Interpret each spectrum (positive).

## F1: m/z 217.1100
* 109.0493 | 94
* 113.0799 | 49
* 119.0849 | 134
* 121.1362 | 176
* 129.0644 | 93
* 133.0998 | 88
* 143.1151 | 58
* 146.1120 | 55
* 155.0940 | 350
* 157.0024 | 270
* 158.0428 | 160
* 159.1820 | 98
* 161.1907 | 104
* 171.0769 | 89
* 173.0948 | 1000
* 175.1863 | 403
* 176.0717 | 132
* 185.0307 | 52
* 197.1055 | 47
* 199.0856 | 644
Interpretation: No confident match or formula. Retention time: 2.6 min.

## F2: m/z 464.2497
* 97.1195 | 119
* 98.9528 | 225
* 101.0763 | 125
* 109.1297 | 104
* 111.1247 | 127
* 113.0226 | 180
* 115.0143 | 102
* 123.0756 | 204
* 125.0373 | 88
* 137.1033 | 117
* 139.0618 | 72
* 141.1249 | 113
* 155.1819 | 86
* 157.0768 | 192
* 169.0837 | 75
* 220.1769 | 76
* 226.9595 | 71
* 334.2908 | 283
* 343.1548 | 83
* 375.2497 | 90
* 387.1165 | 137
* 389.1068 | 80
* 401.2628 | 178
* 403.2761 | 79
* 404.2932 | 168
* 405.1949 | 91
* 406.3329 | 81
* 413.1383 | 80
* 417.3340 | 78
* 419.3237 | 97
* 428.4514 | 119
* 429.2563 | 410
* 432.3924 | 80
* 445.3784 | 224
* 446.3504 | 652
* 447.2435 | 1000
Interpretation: Fragments with one fitting formula: 157.0768 C10H9N2+, 139.0618 C5H7N4O+. Retention time: 3.2 min.

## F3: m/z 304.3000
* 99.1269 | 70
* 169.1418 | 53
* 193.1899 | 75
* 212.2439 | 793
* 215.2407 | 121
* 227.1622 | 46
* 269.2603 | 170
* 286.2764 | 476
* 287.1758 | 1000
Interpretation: Tentative composition C21H38N+. Retention time: 6.2 min.

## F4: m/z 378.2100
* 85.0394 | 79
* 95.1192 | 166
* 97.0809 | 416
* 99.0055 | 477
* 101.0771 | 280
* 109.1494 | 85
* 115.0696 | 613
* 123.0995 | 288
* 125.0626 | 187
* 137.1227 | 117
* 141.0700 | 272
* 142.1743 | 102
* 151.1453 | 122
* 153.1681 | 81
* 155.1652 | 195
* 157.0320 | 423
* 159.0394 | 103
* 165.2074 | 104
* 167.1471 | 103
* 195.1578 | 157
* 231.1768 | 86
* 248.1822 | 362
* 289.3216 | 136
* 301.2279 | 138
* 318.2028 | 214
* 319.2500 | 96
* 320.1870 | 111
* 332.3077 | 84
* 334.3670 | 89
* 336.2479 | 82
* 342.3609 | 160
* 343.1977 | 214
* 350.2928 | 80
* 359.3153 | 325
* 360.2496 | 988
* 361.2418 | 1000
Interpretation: Fragments with one fitting formula: 141.0700 C11H9+, 85.0394 C3H5N2O+. Retention time: 7.0 min.

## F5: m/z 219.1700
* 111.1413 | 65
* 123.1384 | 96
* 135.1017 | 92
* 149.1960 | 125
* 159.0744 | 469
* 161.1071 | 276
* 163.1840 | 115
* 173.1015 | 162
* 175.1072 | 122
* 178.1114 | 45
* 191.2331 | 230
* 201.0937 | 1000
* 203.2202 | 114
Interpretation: Fragments with one fitting formula: 135.1017 C6H15O3+. Retention time: 9.3 min.

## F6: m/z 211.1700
* 109.1130 | 57
* 147.1341 | 104
* 151.1122 | 74 [C10H15O+ (loss of C3H8O)]
* 165.1335 | 48
* 169.1207 | 43
* 175.1466 | 471
* 193.1594 | 1000 [C13H21O+ (loss of H2O)]
Interpretation: Tentative composition C13H23O2+. Retention time: 9.9 min.

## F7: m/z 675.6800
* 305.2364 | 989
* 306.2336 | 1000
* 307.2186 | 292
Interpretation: Tentative formulas, best first: C44H87N2O2+, score 0.18. Retention time: 29.2 min.

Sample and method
Mass spectrometer: LTQ Velos ETD
Study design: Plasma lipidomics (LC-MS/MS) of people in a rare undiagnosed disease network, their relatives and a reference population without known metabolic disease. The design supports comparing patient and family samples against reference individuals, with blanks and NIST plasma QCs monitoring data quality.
Method: LC-MS/MS lipidomics positive mode
Run type: pooled QC
Data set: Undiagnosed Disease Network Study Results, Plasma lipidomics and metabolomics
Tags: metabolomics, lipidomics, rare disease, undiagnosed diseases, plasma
